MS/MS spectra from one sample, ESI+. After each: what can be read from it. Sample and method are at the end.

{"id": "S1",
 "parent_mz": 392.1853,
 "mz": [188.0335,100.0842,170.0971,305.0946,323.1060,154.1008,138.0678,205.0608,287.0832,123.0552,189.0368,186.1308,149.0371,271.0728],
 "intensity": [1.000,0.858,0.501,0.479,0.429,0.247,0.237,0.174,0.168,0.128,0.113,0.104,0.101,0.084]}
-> Unknown. Observed at 197 s.

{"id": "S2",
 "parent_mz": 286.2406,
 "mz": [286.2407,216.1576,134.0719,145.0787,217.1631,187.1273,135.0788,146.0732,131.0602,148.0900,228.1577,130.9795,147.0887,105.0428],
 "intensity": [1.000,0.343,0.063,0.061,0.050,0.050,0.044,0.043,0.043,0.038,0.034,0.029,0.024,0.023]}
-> Candidate ion formulas, none certain: C16H32NO3+ (43% of fragment height). If right, neutral C16H31NO3, [M+H]+. Under C16H32NO3+: peaks explained: 228.1577 C12H22NO3+, 216.1576 C11H22NO3+. Observed at 213 s.

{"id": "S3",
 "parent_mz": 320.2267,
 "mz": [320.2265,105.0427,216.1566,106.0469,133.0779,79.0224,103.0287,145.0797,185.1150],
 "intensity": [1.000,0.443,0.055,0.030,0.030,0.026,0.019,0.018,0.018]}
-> Candidate ion formulas, none certain: C19H30NO3+ (28% of fragment height). Observed at 217 s.

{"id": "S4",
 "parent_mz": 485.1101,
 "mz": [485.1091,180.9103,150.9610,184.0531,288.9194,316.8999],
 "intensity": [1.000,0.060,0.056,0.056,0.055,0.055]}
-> Best ion formula, uncertain: C22H22NaO11+. A better scan would help confirm this. Observed at 388 s.

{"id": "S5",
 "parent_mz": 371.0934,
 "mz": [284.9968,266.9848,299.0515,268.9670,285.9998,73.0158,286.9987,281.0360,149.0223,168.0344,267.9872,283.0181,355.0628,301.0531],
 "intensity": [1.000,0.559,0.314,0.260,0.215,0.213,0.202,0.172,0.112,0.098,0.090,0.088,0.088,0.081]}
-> Reads as iron adduct ion (FeC14H23N2O6+). A better scan would help confirm this. Observed at 431 s.

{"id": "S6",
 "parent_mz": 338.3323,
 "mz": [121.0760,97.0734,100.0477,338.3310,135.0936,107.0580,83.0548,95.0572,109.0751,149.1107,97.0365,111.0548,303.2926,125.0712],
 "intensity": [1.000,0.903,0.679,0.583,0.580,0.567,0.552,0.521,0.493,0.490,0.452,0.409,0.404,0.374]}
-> Losses from the precursor: H2O + NH3 to 303.2926. Observed at 482 s.

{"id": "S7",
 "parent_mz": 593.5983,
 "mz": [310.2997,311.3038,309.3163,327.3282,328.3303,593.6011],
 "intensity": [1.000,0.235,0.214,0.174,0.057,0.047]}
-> Candidate ion formulas, none certain: C38H77N2O2+ (50% of fragment height). Observed at 554 s.

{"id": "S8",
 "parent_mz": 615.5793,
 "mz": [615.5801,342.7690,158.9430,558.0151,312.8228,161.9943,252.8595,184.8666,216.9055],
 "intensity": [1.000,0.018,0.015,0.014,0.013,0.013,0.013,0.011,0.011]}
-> Likely inorganic or metal-containing ion. A better scan would help confirm this. Observed at 557 s.

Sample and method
Source given for the study: Rivulariaceae
MS platform: maXis
Method: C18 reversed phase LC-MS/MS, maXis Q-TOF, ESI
Title: Cyanobacteria extracts and fractions - LC-MSMS
Keywords: Rivulariaceae, Cyanobacteria
Repository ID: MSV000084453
